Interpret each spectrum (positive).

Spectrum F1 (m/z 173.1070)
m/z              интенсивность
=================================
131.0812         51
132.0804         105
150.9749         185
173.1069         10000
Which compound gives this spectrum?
Tentative composition C11H13N2+. RT = 707 s

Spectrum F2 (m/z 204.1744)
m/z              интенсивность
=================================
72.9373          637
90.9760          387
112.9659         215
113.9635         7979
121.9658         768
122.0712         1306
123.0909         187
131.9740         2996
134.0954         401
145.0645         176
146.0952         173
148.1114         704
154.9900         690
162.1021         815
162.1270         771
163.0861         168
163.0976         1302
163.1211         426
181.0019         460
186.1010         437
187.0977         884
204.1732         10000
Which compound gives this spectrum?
Tentative composition C14H22N+. A better scan would help confirm this. RT = 707 s

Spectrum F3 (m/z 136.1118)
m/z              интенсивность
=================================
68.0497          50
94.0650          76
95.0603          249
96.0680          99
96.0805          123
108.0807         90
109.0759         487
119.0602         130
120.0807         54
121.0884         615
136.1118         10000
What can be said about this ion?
Composition C9H14N+; not identified further. RT = 708 s

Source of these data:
Sample origin: Rattus
Instrument: Q Exactive
Preparation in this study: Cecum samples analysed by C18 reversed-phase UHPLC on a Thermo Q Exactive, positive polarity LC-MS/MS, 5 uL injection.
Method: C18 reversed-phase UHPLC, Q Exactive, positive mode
Material: cecum
Data set: SEED - Rat Cecum
